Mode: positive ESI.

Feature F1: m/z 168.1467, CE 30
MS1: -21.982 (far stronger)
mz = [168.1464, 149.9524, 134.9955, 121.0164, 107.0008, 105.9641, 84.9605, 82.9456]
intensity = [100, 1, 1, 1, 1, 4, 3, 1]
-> The ion is C7H19N3Na+. Another ion of the same compound would help confirm this. Observed at 66 s.

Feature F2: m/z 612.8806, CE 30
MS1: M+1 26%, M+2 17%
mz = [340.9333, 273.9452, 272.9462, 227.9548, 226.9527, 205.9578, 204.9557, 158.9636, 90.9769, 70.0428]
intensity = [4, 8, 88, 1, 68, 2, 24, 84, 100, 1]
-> Reads as inorganic or metal-containing ion. Estimated probability 0.80. Observed at 65 s.

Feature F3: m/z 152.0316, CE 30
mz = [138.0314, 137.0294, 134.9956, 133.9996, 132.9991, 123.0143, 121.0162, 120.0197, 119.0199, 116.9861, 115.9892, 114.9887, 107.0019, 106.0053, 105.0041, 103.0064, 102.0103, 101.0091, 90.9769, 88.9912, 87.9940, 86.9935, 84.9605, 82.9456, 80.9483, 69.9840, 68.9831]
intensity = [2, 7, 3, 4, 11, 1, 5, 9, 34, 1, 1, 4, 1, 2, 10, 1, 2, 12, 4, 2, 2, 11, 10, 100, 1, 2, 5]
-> The ion is C5H7NNaO3+. Another ion of the same compound would help confirm this. Some main peaks are unassigned, so the spectrum may be mixed. Observed at 67 s.

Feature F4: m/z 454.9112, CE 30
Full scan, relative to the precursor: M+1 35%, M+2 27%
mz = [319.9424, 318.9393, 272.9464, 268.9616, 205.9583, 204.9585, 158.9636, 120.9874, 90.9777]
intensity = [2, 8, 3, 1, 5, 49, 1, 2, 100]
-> Reads as inorganic or metal-containing ion. Estimated probability 0.80. Observed at 64 s.

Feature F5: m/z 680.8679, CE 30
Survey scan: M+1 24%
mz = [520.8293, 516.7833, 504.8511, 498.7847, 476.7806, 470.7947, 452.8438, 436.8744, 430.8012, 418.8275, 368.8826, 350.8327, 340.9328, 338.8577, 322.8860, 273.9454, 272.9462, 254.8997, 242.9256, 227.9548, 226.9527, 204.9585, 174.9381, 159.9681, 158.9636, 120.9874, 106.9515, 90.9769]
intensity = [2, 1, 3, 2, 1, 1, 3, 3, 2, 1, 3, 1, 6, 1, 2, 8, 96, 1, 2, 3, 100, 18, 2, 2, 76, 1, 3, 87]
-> Reads as inorganic or metal-containing ion. Estimated probability 0.80. Observed at 65 s.

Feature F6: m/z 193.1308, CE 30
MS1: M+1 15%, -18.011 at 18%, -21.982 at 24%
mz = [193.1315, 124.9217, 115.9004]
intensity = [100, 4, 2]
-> The ion is C9H18N2NaO+. Another ion of the same compound would help confirm this. Observed at 66 s.

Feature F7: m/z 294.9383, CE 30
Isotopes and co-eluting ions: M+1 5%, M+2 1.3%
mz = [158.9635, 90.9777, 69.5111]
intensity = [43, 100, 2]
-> Reads as salt cluster ion (C4H4O8Na5+). Estimated probability 0.97. Observed at 65 s.

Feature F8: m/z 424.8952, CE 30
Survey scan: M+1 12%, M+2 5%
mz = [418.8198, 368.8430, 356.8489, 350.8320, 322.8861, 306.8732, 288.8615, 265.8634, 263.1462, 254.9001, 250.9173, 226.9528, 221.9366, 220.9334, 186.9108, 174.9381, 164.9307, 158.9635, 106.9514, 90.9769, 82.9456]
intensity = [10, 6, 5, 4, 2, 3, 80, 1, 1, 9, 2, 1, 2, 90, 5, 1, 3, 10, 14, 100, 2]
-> Reads as inorganic or metal-containing ion. Estimated probability 0.80. Observed at 66 s.

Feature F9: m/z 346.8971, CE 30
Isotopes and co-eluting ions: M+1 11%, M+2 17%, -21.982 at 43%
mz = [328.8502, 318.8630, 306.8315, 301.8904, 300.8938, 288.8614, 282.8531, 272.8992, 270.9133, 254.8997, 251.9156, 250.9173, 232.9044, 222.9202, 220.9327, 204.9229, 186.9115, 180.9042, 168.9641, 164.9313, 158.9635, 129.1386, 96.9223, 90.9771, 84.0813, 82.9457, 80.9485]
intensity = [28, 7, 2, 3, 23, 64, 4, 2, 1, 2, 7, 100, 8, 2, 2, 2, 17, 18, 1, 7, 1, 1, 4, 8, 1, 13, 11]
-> Reads as inorganic or metal-containing ion. Estimated probability 0.80. Observed at 66 s.

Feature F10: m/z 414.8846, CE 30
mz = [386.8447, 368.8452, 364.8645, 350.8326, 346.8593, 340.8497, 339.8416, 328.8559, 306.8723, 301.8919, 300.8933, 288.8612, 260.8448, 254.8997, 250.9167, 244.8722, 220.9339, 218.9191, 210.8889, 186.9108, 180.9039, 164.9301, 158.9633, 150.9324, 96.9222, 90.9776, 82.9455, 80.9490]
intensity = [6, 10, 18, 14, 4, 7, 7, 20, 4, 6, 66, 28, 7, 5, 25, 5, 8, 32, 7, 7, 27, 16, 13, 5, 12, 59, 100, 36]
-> Reads as inorganic or metal-containing ion. Estimated probability 0.80. Observed at 67 s.

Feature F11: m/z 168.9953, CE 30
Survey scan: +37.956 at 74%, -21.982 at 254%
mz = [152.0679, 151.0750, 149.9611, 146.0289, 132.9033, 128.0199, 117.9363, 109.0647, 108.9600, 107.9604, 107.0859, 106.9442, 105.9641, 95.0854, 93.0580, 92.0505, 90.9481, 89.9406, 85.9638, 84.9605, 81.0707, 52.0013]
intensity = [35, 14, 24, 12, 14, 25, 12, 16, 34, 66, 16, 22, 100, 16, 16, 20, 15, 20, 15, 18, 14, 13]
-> Reads as inorganic or metal-containing ion. Estimated probability 0.80. Observed at 65 s.

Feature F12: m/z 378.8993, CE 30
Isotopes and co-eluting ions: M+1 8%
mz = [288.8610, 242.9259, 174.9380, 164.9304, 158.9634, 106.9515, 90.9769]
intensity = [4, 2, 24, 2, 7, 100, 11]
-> Reads as inorganic or metal-containing ion. Estimated probability 0.80. Observed at 65 s.

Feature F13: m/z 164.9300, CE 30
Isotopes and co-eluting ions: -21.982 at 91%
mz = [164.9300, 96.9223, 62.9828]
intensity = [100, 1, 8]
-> Reads as inorganic or metal-containing ion. A better scan would help confirm this. Estimated probability 0.78. Observed at 68 s.

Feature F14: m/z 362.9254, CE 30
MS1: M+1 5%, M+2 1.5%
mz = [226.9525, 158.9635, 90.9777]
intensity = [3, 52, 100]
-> Reads as salt cluster ion (C5H5O10Na6+). Estimated probability 0.94. Observed at 64 s.

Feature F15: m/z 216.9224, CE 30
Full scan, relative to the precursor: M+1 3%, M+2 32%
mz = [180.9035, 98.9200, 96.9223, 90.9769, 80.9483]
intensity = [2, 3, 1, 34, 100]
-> Reads as salt cluster ion (C2O2ClF3Na3+). Estimated probability 0.97. Observed at 68 s.

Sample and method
Organism or sample type: Homo sapiens
Instrument: Agilent 6545 QTOF
Preparation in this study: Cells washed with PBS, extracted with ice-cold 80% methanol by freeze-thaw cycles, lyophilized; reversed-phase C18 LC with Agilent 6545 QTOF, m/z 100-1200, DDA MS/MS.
Run details: strain: MDA-MB-231; genotype: control (empty vector); extract: 80% methanol; material: breast cancer cells; chromatography: Reversed phase; Agilent InfityLab Poroshell 120 SB-C18 (100 x 2.1mm, 2.7um)
Data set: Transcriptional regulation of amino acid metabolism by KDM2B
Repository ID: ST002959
